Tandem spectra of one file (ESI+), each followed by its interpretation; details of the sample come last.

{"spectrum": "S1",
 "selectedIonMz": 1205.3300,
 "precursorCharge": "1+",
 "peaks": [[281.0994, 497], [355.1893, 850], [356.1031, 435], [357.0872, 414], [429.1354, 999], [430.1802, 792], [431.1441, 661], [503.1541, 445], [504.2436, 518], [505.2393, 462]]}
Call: Likely siloxane background ion. This scan alone may not settle the call. It comes off at 25.9 min.

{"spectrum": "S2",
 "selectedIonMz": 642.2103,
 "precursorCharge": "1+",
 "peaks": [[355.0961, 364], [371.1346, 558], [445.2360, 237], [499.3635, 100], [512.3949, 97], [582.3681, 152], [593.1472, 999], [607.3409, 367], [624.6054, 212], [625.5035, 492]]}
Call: Likely siloxane background ion. This scan alone may not settle the call. It comes off at 13.5 min.

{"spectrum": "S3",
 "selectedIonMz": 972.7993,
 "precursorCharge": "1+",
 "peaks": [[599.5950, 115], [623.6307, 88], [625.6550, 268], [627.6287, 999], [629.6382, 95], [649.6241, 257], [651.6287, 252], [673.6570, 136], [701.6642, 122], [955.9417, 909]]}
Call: Best ion formula, uncertain: C63H106NO6+. It comes off at 27.2 min.
Assigned peaks: 701.6642 C43H89O6+ | 651.6287 C42H83O4+ | 627.6287 C40H83O4+ | 625.6550 C44H83N+•

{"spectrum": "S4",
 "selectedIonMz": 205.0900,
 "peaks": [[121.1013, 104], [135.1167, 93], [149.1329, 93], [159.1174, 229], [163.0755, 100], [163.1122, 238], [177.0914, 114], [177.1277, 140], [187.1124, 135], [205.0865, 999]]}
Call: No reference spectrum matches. Formula: undetermined. It comes off at 13.1 min.

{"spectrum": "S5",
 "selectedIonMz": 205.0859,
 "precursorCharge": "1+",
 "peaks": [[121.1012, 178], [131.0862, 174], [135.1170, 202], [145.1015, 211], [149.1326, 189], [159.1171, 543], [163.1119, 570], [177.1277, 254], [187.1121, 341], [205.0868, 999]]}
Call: Best ion formula, uncertain: C12H13O3+. This scan alone may not settle the call. It comes off at 12.3 min.

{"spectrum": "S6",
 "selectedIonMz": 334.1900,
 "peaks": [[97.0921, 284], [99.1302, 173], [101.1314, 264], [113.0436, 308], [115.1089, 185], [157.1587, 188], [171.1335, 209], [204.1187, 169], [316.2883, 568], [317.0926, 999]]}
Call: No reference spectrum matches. Formula: undetermined. Low-mass fragments fit 157.1587 C10H21O+. It comes off at 14.6 min.

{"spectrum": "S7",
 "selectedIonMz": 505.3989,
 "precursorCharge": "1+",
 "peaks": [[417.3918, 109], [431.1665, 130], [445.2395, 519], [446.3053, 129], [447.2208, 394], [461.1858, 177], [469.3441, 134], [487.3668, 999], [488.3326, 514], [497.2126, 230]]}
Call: Best ion formula, uncertain: C30H53N2O4+. This scan alone may not settle the call. It comes off at 33.0 min.

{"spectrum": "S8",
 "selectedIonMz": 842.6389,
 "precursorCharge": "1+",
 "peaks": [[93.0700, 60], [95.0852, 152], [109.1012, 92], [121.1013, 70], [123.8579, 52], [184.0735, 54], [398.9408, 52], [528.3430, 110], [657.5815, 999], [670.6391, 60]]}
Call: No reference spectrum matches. Formula: undetermined. Low-mass fragments fit 121.1013 C9H13+, 109.1012 C8H13+, 95.0852 C7H11+, 93.0700 C7H9+. It comes off at 20.3 min.

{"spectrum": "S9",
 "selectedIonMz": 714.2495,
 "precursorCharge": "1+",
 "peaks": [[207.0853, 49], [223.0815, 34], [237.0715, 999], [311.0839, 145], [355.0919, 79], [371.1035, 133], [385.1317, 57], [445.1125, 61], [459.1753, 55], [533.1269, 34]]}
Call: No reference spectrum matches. Formula candidates: C34H40N3O14+, score 0.09. It comes off at 21.5 min.

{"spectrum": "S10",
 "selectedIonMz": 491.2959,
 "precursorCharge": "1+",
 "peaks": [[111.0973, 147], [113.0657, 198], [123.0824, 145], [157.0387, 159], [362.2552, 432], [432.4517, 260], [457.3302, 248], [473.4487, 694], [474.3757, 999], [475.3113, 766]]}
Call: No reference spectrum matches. Formula: undetermined. Mass differences fit C5H7NO3 to 362.2552. It comes off at 10.1 min.

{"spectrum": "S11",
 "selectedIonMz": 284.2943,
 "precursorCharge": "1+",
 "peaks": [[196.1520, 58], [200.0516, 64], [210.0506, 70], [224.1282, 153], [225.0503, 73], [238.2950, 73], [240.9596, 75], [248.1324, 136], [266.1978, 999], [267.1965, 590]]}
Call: Best ion formula, uncertain: C18H38NO+. Some main peaks are unassigned, so the spectrum may be mixed. It comes off at 10.6 min.

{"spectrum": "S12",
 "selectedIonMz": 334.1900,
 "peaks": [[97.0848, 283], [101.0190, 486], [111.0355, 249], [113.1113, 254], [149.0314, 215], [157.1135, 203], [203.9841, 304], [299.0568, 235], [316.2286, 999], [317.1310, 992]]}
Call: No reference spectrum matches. Formula: undetermined. It comes off at 13.8 min.

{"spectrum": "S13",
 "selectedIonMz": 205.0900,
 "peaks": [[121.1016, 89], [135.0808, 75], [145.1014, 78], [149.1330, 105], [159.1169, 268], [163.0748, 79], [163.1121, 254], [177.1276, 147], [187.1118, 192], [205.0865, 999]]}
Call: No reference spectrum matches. Formula: undetermined. It comes off at 13.7 min.

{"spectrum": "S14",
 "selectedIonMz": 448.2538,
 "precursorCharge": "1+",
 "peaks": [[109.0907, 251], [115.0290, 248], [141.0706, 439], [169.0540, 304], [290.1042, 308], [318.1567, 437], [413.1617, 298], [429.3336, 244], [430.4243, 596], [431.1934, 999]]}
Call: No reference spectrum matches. Formula: undetermined. Low-mass fragments fit 141.0706 C11H9+. It comes off at 9.2 min.

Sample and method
Organism or sample type: Homo sapiens
Instrument: LTQ Orbitrap Velos
Preparation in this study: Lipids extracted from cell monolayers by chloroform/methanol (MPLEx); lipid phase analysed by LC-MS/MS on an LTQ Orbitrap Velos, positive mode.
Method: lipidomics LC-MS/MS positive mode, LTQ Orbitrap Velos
Treatment: Ebola virus infection
Extract: chloroform/methanol lipid phase (MPLEx)
Material: hepatocarcinoma cell line cells
Time: 24 h
Project: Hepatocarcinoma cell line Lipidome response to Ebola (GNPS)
